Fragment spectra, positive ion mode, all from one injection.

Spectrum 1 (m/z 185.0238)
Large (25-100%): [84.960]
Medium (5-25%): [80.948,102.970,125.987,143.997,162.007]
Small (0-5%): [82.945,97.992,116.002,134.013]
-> Reads as calcium adduct ion (CaC5H9N2O3+). Elutes at 0.2 min.

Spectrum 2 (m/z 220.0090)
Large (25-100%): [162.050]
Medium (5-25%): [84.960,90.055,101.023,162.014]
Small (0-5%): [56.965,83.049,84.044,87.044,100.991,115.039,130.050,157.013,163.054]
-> No annotation. Elutes at 0.3 min.

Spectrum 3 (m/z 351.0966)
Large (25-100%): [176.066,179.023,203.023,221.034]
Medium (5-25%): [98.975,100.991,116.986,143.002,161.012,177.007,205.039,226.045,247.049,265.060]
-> Reads as calcium adduct ion (CaC12H23O9+). Elutes at 0.4 min.

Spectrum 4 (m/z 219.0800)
Large (25-100%): [58.066 [C3H8N+],90.977,99.026 [C5H7S+],116.071 [C5H10NO2+],219.080 [C8H15N2O3S+ (precursor)]]
Medium (5-25%): [85.029 [C4H5O2+],90.055 [C3H8NO2+],116.017 [C4H6NOS+],116.053 [C5H10NS+],161.019,172.952,174.059 [C7H12NO2S+ loss of CH3NO],202.054 [C8H12NO3S+ loss of NH3],204.066]
-> C8H15N2O3S+; most likely C8H14N2O3S as [M+H]+. No structure assigned. A better scan would help confirm this. Elutes at 0.5 min.

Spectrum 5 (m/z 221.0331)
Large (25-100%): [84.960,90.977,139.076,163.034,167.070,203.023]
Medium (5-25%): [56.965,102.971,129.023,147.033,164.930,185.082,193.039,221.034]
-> Mass differences fit H2O to 203.023, CO to 193.039, C2H2O3 to 147.033. Elutes at 0.8 min.

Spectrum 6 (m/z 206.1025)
Large (25-100%): [129.055 [C6H9O3+ loss of C2H7NO2],146.060,188.071]
Medium (5-25%): [111.044 [C6H7O2+ loss of C2H9NO3],130.058,144.081,147.064,171.065 [C8H11O4+ loss of H2O + NH3],189.075]
Small (0-5%): [80.948,84.960,118.065,159.092,184.970]
-> Ion formula probably C8H16NO5+. The call may need more than this one scan. Elutes at 0.9 min.
Chance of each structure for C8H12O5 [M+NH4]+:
0.18 2-[(2S,5R)-5-(carboxymethyl)oxolan-2-yl]acetic acid, O=C(O)CC1CCC(CC(=O)O)O1
0.82 none of these

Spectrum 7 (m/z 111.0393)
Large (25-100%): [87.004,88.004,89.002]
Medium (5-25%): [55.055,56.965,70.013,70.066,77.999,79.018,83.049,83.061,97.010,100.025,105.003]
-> No annotation. Elutes at 1.2 min.

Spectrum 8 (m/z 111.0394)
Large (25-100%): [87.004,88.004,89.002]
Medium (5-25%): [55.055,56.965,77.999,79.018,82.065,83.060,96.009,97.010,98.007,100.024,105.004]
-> Unknown. Elutes at 1.9 min.

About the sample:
Source: Homo sapiens
Mass spectrometer: Q Exactive
Study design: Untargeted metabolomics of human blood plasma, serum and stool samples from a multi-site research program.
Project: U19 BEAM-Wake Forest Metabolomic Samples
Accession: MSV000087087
